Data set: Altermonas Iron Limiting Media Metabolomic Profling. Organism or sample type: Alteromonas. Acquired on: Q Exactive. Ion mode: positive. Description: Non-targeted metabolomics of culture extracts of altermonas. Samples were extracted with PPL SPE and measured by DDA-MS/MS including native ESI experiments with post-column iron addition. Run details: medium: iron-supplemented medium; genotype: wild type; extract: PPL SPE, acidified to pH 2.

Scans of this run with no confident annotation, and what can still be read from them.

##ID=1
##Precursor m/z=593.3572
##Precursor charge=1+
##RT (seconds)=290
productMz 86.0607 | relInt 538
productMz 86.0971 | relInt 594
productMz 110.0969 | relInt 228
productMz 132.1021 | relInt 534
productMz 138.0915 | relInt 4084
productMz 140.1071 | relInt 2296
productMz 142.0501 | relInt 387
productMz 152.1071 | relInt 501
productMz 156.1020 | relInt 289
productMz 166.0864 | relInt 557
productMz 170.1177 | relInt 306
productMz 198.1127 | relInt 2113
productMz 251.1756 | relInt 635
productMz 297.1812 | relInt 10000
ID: Possibly a dimer of the ion at 297.1812. Small ions: 140.1071 C8H14NO+, 138.0915 C8H12NO+, 132.1021 C6H14NO2+, 86.0971 C5H12N+, 86.0607 C4H8NO+. No formula scored well. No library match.

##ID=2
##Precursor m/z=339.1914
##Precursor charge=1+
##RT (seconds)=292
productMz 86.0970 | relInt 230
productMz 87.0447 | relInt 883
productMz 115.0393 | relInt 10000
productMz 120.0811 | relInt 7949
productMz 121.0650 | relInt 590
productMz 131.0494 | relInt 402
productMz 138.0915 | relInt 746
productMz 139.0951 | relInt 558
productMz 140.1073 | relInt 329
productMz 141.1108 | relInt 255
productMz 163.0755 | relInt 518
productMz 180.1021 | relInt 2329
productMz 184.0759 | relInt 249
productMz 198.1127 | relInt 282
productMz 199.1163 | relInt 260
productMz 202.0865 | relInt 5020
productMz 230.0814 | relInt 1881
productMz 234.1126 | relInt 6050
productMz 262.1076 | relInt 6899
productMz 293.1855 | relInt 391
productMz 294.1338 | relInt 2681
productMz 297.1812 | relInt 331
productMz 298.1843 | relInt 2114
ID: Ion formula probably C17H27N2O5+. This scan alone may not settle the call.
Fragment ions: 87.0447 C4H7O2+ | 115.0393 C5H7O3+ | 120.0811 C8H10N+ | 121.0650 C8H9O+ | 131.0494 C9H7O+ | 138.0915 C8H12NO+ | 163.0755 C10H11O2+ | 180.1021 C10H14NO2+ | 234.1126 C13H16NO3+ | 262.1076 C14H16NO4+ | 294.1338 C15H20NO5+

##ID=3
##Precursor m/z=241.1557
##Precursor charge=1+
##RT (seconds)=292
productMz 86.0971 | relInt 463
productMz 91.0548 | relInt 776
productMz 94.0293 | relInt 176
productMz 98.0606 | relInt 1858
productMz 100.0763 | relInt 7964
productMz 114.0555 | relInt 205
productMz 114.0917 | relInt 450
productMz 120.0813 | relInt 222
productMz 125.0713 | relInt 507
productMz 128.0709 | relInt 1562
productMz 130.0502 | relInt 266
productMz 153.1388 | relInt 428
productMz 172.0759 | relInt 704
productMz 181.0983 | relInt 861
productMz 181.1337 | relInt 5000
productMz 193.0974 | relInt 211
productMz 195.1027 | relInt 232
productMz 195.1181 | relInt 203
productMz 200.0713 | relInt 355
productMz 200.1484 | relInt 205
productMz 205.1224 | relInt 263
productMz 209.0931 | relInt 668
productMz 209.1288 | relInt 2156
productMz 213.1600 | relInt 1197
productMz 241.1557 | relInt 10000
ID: C12H21N2O3+; most likely C12H20N2O3 as [M+H]+. No structure assigned.
Fragment ions: 86.0971 C5H12N+ | 91.0548 C7H7+ | 98.0606 C5H8NO+ | 100.0763 C5H10NO+ | 114.0917 C6H12NO+ | 125.0713 C6H9N2O+ | 128.0709 C6H10NO2+ | 153.1388 C9H17N2+ | 181.0983 C9H13N2O2+ | 181.1337 C10H17N2O+ | 209.1288 C11H17N2O2+ | 213.1600 C11H21N2O2+ | 241.1557 precursor
Structure candidates for C12H20N2O3 [M+H]+, most likely first: Gallaecimonamide B, COC12CCCN1C(=O)C(CC(C)C)NC2=O: 0.21 | Methylcordysinin A, COC1CCC2C(=O)NC(CC(C)C)C(=O)N12: 0.13 | not listed: 0.66

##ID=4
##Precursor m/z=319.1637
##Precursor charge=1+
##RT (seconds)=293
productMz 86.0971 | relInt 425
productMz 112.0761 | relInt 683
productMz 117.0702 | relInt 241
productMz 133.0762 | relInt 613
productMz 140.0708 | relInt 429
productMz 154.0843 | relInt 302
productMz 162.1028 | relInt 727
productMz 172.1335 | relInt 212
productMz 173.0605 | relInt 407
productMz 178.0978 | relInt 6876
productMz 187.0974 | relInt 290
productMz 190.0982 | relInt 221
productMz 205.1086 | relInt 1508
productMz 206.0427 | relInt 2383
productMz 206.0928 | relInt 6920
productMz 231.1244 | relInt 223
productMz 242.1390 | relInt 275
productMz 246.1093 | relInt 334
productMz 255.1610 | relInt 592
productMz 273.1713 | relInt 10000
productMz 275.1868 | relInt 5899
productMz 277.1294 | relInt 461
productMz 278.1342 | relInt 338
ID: Ion formula C15H24N2NaO4+; adduct and structure open. Another ion of the same compound would help confirm this.

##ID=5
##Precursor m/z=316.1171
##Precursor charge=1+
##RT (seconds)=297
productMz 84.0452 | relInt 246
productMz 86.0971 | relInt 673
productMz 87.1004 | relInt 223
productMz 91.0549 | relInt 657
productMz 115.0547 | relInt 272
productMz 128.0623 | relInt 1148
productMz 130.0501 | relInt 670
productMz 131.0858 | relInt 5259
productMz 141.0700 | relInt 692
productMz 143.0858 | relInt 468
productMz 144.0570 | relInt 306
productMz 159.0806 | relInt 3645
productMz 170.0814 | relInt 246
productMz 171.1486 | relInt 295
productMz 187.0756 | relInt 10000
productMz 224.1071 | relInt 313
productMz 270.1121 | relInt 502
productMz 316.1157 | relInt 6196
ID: Precursor loses C5H7NO3 to 187.0756. Tentative formulas, best first: C17H18NO5+, score 0.61. If right, neutral C17H17NO5, [M+H]+. Assuming C17H18NO5+: fragment formulas: 270.1121 C16H16NO3+, 187.0756 C12H11O2+, 159.0806 C11H11O+, 143.0858 C11H11+, 141.0700 C11H9+, 131.0858 C10H11+, 130.0501 C5H8NO3+, 91.0549 C7H7+, 86.0971 C5H12N+. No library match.

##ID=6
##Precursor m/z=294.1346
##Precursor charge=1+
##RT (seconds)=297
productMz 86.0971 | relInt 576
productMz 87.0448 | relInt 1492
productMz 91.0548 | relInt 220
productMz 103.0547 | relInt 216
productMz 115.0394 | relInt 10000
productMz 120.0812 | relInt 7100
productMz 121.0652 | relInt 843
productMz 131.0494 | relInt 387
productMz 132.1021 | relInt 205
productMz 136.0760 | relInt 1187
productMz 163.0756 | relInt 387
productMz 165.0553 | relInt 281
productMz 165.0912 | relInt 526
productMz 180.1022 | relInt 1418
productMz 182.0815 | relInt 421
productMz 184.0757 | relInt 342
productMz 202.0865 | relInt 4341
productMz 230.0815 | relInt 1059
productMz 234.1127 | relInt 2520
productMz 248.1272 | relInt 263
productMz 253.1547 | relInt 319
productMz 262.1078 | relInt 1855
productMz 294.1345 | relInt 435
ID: [M+H]+ of C15H19NO5, probably COC(=O)CCC(=O)NC(Cc1ccccc1)C(=O)OC.
Fragment ions: 86.0971 C5H12N+ | 87.0448 C4H7O2+ | 115.0394 C5H7O3+ | 120.0812 C8H10N+ phenylalanine immonium | 121.0652 C8H9O+ | 136.0760 C8H10NO+ | 165.0912 C10H13O2+ | 180.1022 C10H14NO2+ | 182.0815 C9H12NO3+ | 202.0865 C12H12NO2+ | 230.0815 C13H12NO3+ | 234.1127 C13H16NO3+ | 262.1078 C14H16NO4+ | 294.1345 precursor
Structure candidates for C15H19NO5 [M+H]+, most likely first: COC(=O)CCC(=O)NC(Cc1ccccc1)C(=O)OC: 0.74 | not listed: 0.26

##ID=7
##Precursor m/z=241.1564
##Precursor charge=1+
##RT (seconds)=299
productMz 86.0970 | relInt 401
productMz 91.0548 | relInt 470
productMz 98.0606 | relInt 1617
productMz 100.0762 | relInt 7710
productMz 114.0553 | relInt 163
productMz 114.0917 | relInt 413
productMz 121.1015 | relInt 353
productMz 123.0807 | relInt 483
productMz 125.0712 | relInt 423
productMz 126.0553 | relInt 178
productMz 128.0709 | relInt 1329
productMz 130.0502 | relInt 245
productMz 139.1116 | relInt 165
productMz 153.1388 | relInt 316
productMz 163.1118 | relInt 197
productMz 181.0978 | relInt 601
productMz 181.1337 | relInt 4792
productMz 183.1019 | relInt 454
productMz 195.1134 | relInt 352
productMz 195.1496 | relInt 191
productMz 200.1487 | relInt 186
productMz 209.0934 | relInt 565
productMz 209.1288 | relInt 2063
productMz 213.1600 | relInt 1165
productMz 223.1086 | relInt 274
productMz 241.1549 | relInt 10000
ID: C12H21N2O3+; most likely C12H20N2O3 as [M+H]+. No structure assigned. Class: Carboxylic acids and derivatives.
Fragment ions: 86.0970 C5H12N+ | 91.0548 C7H7+ | 98.0606 C5H8NO+ | 100.0762 C5H10NO+ | 114.0917 C6H12NO+ | 121.1015 C9H13+ | 123.0807 C8H11O+ | 125.0712 C6H9N2O+ | 128.0709 C6H10NO2+ | 153.1388 C9H17N2+ | 181.0978 C9H13N2O2+ | 181.1337 C10H17N2O+ | 183.1019 C10H15O3+ | 195.1134 C10H15N2O2+ | 209.1288 C11H17N2O2+ | 213.1600 C11H21N2O2+ | 241.1549 precursor
Structure candidates for C12H20N2O3 [M+H]+, most likely first: Gallaecimonamide B, COC12CCCN1C(=O)C(CC(C)C)NC2=O: 0.21 | Methylcordysinin A, COC1CCC2C(=O)NC(CC(C)C)C(=O)N12: 0.13 | not listed: 0.66

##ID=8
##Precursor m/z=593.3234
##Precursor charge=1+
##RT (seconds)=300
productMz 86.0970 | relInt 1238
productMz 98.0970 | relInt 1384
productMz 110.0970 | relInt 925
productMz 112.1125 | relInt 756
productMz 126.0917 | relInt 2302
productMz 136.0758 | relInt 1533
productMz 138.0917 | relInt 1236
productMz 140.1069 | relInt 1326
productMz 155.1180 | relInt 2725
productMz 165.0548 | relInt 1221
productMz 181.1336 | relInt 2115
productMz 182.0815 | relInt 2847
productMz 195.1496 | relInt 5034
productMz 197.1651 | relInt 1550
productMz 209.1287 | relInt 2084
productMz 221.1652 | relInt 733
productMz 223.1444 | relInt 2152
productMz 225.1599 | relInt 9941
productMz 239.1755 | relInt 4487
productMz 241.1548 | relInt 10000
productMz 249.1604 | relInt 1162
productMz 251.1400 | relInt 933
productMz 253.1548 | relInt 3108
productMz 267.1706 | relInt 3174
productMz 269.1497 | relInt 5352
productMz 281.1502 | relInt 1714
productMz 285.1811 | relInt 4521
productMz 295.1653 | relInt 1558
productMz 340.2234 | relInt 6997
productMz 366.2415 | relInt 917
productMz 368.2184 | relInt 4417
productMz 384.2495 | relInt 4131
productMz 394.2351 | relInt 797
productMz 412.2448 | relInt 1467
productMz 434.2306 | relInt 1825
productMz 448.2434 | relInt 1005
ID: Small ions: 138.0917 C8H12NO+, 136.0758 C8H10NO+, 126.0917 C7H12NO+, 112.1125 C7H14N+, 110.0970 C7H12N+, 98.0970 C6H12N+, 86.0970 C5H12N+. Possible markers: 136.0758 (tyrosine immonium). No formula scored well. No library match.
